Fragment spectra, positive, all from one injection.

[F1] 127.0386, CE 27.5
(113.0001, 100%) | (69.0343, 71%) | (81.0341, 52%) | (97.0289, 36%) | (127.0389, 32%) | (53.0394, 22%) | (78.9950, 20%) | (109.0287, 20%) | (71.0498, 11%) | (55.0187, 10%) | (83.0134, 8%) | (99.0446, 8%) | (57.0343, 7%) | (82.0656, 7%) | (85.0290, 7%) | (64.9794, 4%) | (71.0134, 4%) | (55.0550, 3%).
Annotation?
Composition C6H7O3+; not identified further.
Peaks:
- m/z 53.0394 C4H5+ loss of C2H2O3
- m/z 55.0187 C3H3O+ loss of C3H4O2
- m/z 57.0343 C3H5O+ loss of C3H2O2
- m/z 69.0343 C4H5O+ loss of C2H2O2
- m/z 71.0498 C4H7O+ loss of C2O2
- m/z 81.0341 C5H5O+ loss of CH2O2
- m/z 83.0134 C4H3O2+ loss of C2H4O
- m/z 85.0290 C4H5O2+ loss of C2H2O
- m/z 97.0289 C5H5O2+ loss of CH2O
- m/z 99.0446 C5H7O2+ loss of CO
- m/z 109.0287 C6H5O2+ loss of H2O
- m/z 127.0389 C6H7O3+ precursor

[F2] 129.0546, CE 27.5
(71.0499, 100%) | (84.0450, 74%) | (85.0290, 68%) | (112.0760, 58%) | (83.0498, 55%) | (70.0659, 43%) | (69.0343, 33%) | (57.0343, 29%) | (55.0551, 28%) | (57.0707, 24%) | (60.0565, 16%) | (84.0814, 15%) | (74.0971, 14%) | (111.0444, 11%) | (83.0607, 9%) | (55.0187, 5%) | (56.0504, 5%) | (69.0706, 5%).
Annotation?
Mass differences fit H2O to 111.0444, CH2O2 to 83.0498, C2H4O2 to 69.0343, C2H2O3 to 55.0551. Small ions: 111.0444 C6H7O2+, 85.0290 C4H5O2+, 84.0450 C4H6NO+, 83.0607 C4H7N2+, 83.0498 C5H7O+. Often a marker: 84.0450 (glutamate or glutamine fragment); isomers are possible.

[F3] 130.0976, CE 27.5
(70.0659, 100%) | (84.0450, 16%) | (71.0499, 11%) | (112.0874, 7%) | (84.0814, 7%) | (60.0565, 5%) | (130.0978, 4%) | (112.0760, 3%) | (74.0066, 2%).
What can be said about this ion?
Ion C5H12N3O+, likely [M+H]+ of C5H11N3O; structure open.
Peaks:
- m/z 70.0659 C4H8N+ loss of CH4N2O
- m/z 71.0499 C4H7O+ loss of CH5N3
- m/z 84.0450 C4H6NO+ loss of CH6N2
- m/z 112.0874 C5H10N3+ loss of H2O
- m/z 130.0978 C5H12N3O+ precursor
Chance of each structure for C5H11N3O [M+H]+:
- 4-guanidinobutanal, N=C(N)NCCCC=O: 30%
- 2-hydroxypyrrolidine-1-carboximidamide, N=C(N)N1CCCC1O: 15%
- not listed: 55%

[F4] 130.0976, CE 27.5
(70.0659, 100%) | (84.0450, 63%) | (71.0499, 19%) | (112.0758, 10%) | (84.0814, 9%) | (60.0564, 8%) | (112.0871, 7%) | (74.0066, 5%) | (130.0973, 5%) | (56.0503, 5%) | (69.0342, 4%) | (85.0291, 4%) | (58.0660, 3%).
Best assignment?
Ion C5H12N3O+, likely [M+H]+ of C5H11N3O; structure open.
Peaks:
- m/z 56.0503 C3H6N+ loss of C2H6N2O
- m/z 69.0342 C4H5O+ loss of CH7N3
- m/z 70.0659 C4H8N+ loss of CH4N2O
- m/z 71.0499 C4H7O+ loss of CH5N3
- m/z 84.0450 C4H6NO+ loss of CH6N2
- m/z 112.0871 C5H10N3+ loss of H2O
- m/z 130.0973 C5H12N3O+ precursor
Chance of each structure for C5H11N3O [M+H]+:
- 4-guanidinobutanal, N=C(N)NCCCC=O: 29%
- 2-hydroxypyrrolidine-1-carboximidamide, N=C(N)N1CCCC1O: 15%
- not listed: 56%

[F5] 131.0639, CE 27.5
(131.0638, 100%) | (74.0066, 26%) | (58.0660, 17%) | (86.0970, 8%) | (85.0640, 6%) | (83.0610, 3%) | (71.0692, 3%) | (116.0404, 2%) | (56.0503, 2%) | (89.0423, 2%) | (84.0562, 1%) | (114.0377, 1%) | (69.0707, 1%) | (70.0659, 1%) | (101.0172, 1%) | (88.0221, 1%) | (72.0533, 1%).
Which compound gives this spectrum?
Ion C5H11N2S+, likely [M+H]+ of C5H10N2S; structure open.
Peaks:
- m/z 56.0503 C3H6N+ loss of C2H5NS
- m/z 58.0660 C3H8N+ loss of C2H3NS
- m/z 69.0707 C5H9+ loss of H2N2S
- m/z 70.0659 C4H8N+ loss of CH3NS
- m/z 74.0066 C2H4NS+ loss of C3H7N
- m/z 83.0610 C4H7N2+ loss of CH4S
- m/z 89.0423 C4H9S+ loss of CH2N2
- m/z 114.0377 C5H8NS+ loss of NH3
- m/z 131.0638 C5H11N2S+ precursor
Chance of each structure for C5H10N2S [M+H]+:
- 5-methyl-2-methylsulfanyl-4,5-dihydro-1H-imidazole, CSC1=NCC(C)N1: 8%
- 2-methylsulfanyl-1,4,5,6-tetrahydropyrimidine, CSC1=NCCCN1: 3%
- not listed: 89%

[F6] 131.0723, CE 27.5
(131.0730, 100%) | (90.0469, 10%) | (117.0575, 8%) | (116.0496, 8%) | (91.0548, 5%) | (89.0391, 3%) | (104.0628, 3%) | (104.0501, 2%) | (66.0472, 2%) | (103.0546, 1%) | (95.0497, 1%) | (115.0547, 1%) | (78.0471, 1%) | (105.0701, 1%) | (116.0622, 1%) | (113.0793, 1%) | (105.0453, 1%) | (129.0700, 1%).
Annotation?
Small ions: 116.0496 C8H6N+, 115.0547 C9H7+, 104.0501 C7H6N+, 103.0546 C8H7+, 91.0548 C7H7+, 89.0391 C7H5+. Often a marker: 91.0548 (benzyl or tropylium); isomers are possible.

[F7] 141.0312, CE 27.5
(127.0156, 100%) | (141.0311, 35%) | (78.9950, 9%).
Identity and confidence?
Ion formula probably C3H10O4P+. Class: Organic phosphoric acids and derivatives.
Peaks:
- m/z 127.0156 C2H8O4P+ loss of CH2
- m/z 141.0311 C3H10O4P+ precursor
Chance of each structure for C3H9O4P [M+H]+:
- Trimethyl phosphate, COP(=O)(OC)OC: 21%
- not listed: 79%

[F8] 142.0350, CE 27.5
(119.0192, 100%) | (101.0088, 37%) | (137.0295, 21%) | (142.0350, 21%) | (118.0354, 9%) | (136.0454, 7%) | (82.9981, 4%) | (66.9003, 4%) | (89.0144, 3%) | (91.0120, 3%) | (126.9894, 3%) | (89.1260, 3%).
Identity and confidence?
Probably not a sample metabolite as such: magnesium adduct ion, MgC4H8NO3+.

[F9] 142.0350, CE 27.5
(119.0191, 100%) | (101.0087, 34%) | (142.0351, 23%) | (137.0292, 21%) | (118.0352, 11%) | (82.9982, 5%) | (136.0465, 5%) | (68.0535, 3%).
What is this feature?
Probably not a sample metabolite as such: magnesium adduct ion, MgC4H8NO3+.

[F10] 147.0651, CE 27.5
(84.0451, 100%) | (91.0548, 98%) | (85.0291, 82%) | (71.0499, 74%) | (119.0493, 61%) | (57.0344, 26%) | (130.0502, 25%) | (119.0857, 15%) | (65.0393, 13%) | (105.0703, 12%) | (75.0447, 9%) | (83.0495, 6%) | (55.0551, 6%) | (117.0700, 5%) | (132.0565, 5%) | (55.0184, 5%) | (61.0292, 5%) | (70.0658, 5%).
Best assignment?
Ion formula probably C6H11O4+. This spectrum alone may not be enough to confirm it. Much of the strong signal is not assigned to this ion.

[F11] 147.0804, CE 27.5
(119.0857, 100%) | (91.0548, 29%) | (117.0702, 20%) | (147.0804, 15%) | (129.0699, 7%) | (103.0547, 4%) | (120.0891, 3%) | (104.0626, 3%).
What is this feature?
Tentatively 2,4,6-trimethylbenzoic acid, Cc1cc(C)c(C(=O)O)c(C)c1 (C10H12O2, [M+H-H2O]+). Class: Benzene and substituted derivatives.
Peaks:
- m/z 91.0548 C7H7+ loss of C3H4O
- m/z 117.0702 C9H9+ loss of CH2O
- m/z 119.0857 C9H11+ loss of CO
- m/z 129.0699 C10H9+ loss of H2O
- m/z 147.0804 C10H11O+ precursor
Chance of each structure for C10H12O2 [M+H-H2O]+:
- 2,4,6-trimethylbenzoic acid, Cc1cc(C)c(C(=O)O)c(C)c1: 53%
- not listed: 47%

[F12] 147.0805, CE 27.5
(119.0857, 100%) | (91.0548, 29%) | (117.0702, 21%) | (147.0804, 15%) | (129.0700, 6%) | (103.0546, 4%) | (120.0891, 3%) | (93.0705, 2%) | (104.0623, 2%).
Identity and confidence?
Tentatively 2,4,6-trimethylbenzoic acid, Cc1cc(C)c(C(=O)O)c(C)c1 (C10H12O2, [M+H-H2O]+). Class: Benzene and substituted derivatives.
Peaks:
- m/z 91.0548 C7H7+ loss of C3H4O
- m/z 103.0546 C8H7+ loss of C2H4O
- m/z 117.0702 C9H9+ loss of CH2O
- m/z 119.0857 C9H11+ loss of CO
- m/z 129.0700 C10H9+ loss of H2O
- m/z 147.0804 C10H11O+ precursor
Chance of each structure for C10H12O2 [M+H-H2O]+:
- 2,4,6-trimethylbenzoic acid, Cc1cc(C)c(C(=O)O)c(C)c1: 53%
- not listed: 47%

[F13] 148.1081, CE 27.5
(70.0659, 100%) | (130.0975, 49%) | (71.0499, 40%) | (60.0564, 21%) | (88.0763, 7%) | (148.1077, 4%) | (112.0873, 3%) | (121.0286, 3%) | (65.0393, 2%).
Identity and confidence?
[M+H]+ of C5H13N3O2, probably 2-(4,4-dihydroxybutyl)guanidine, NC(N)=NCCCC(O)O.
Peaks:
- m/z 70.0659 C4H8N+ loss of CH6N2O2
- m/z 71.0499 C4H7O+ loss of CH7N3O
- m/z 88.0763 C4H10NO+ loss of CH4N2O
- m/z 130.0975 C5H12N3O+ loss of H2O
- m/z 148.1077 C5H14N3O2+ precursor
Chance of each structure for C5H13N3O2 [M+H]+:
- 2-(4,4-dihydroxybutyl)guanidine, NC(N)=NCCCC(O)O: 72%
- not listed: 28%

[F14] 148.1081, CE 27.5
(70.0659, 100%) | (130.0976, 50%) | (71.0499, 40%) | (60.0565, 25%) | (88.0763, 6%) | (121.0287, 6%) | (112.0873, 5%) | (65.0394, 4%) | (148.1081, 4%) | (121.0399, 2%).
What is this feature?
[M+H]+ of C5H13N3O2, probably 2-(4,4-dihydroxybutyl)guanidine, NC(N)=NCCCC(O)O. Class: Organonitrogen compounds.
Peaks:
- m/z 70.0659 C4H8N+ loss of CH6N2O2
- m/z 71.0499 C4H7O+ loss of CH7N3O
- m/z 88.0763 C4H10NO+ loss of CH4N2O
- m/z 112.0873 C5H10N3+ loss of 2 H2O
- m/z 130.0976 C5H12N3O+ loss of H2O
- m/z 148.1081 C5H14N3O2+ precursor
Chance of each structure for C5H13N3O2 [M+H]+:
- 2-(4,4-dihydroxybutyl)guanidine, NC(N)=NCCCC(O)O: 71%
- not listed: 29%

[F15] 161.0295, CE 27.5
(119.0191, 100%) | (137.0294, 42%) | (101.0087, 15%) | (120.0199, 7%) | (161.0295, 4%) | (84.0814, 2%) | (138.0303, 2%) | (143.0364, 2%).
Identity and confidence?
Probably not a sample metabolite as such: magnesium adduct ion, MgC4H9O5+.

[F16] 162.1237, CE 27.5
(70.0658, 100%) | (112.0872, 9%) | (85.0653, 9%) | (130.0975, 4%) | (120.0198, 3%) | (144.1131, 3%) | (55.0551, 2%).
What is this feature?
Ion C6H16N3O2+, likely [M+H]+ of C6H15N3O2; structure open.
Peaks:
- m/z 70.0658 C4H8N+ loss of C2H8N2O2
- m/z 85.0653 C5H9O+ loss of CH7N3O
- m/z 112.0872 C5H10N3+ loss of CH6O2

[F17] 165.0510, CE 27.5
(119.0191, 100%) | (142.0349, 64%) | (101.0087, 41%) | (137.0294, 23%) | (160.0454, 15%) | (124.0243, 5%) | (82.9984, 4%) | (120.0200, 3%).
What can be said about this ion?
Probably not a sample metabolite as such: magnesium adduct ion, MgC6H9N2O2+.

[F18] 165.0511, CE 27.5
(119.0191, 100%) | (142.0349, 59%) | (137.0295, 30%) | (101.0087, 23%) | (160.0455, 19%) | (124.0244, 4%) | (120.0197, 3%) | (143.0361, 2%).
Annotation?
Probably not a sample metabolite as such: magnesium adduct ion, MgC6H9N2O2+.

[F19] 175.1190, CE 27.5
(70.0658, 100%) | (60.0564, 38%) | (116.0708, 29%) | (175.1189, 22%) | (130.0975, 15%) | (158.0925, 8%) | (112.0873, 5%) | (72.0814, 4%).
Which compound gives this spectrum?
Tentatively Arginine, NC(N)=NCCCC(N)C(=O)O (C6H14N4O2, [M+H]+). Class: Carboxylic acids and derivatives.
Peaks:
- m/z 70.0658 C4H8N+
- m/z 72.0814 C4H10N+
- m/z 112.0873 C5H10N3+ loss of CH5NO2
- m/z 116.0708 C5H10NO2+ loss of CH5N3
- m/z 130.0975 C5H12N3O+ loss of CH3NO
- m/z 158.0925 C6H12N3O2+ loss of NH3
- m/z 175.1189 C6H15N4O2+ precursor
Chance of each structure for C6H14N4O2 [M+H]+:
- Arginine, NC(N)=NCCCC(N)C(=O)O: 70%
- not listed: 30%

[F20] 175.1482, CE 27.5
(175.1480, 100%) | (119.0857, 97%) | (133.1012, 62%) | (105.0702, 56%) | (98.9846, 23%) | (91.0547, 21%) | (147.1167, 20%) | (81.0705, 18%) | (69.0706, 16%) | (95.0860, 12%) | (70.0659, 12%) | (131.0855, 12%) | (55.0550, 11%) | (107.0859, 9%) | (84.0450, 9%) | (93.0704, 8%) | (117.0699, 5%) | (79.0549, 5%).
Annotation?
Mass differences fit C2H4 to 147.1167, C3H6 to 133.1012, C4H8 to 119.0857. Small ions: 147.1167 C11H15+, 133.1012 C10H13+, 131.0855 C10H11+, 119.0857 C9H11+, 117.0699 C9H9+, 107.0859 C8H11+, 105.0702 C8H9+, 95.0860 C7H11+, 93.0704 C7H9+, 91.0547 C7H7+, 81.0705 C6H9+, 79.0549 C6H7+. Often a marker: 91.0547 (benzyl or tropylium); isomers are possible.

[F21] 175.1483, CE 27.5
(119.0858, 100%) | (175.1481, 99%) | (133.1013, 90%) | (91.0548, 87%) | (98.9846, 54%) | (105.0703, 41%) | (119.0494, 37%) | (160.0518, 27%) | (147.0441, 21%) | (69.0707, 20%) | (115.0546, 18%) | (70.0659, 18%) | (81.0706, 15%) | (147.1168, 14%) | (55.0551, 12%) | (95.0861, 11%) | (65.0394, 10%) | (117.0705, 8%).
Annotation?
Mass differences fit C2H4 to 147.1168, C3H6 to 133.1013, C4H8 to 119.0858. Small ions: 147.1168 C11H15+, 133.1013 C10H13+, 119.0858 C9H11+, 117.0705 C9H9+, 105.0703 C8H9+, 95.0861 C7H11+, 91.0548 C7H7+. Often a marker: 91.0548 (benzyl or tropylium); isomers are possible.

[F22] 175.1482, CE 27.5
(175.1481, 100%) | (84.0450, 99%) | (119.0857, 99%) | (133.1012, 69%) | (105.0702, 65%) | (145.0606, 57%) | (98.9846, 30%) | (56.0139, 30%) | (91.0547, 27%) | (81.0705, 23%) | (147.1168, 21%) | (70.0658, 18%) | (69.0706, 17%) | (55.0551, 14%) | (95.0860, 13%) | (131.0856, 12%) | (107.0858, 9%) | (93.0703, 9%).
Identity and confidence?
Mass differences fit C2H4 to 147.1168, C3H6 to 133.1012, C4H8 to 119.0857. Small ions: 147.1168 C11H15+, 133.1012 C10H13+, 131.0856 C10H11+, 119.0857 C9H11+, 107.0858 C8H11+, 105.0702 C8H9+, 95.0860 C7H11+, 93.0703 C7H9+, 91.0547 C7H7+, 81.0705 C6H9+. Often a marker: 91.0547 (benzyl or tropylium); isomers are possible.

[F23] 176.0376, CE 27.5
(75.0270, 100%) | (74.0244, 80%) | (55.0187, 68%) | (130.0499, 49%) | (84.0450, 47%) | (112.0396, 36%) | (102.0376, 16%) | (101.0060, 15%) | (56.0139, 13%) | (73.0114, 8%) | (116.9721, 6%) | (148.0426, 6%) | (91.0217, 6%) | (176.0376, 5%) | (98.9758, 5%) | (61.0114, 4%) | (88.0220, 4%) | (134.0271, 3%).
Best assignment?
Ion formula probably C6H10NO3S+.
Peaks:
- m/z 55.0187 C3H3O+
- m/z 56.0139 C2H2NO+
- m/z 61.0114 C2H5S+
- m/z 73.0114 C3H5S+
- m/z 74.0244 C2H4NO2+
- m/z 75.0270 C3H7S+
- m/z 84.0450 C4H6NO+ loss of C2H4O2S
- m/z 91.0217 C3H7OS+ loss of C3H3NO2
- m/z 101.0060 C4H5OS+ loss of C2H5NO2
- m/z 102.0376 C4H8NS+ loss of C2H2O3
- m/z 112.0396 C5H6NO2+ loss of CH4OS
- m/z 130.0499 C5H8NO3+ loss of CH2S
- m/z 148.0426 C5H10NO2S+ loss of CO
- m/z 176.0376 C6H10NO3S+ precursor

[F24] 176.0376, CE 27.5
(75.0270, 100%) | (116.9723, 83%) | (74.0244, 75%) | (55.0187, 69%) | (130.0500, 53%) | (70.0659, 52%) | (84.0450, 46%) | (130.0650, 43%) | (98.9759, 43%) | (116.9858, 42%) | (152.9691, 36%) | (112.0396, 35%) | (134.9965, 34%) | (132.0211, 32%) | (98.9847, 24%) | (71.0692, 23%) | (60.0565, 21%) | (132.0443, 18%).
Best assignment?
Ion formula probably C6H10NO3S+.
Peaks:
- m/z 55.0187 C3H3O+
- m/z 70.0659 C4H8N+
- m/z 74.0244 C2H4NO2+
- m/z 75.0270 C3H7S+
- m/z 84.0450 C4H6NO+ loss of C2H4O2S
- m/z 112.0396 C5H6NO2+ loss of CH4OS
- m/z 130.0500 C5H8NO3+ loss of CH2S

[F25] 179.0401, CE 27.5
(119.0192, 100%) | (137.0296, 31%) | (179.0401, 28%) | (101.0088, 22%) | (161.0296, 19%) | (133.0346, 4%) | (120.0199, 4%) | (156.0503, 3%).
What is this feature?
Mass differences fit H2O to 161.0296, C2H2O to 137.0296, C2H4O2 to 119.0192.

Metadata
Species named by the depositors: Scutellaria barbata
Mass spectrometer: Q Exactive
Dataset: Reference metabolome of Scutellaria barbata, several tissues, redundant spectra removed
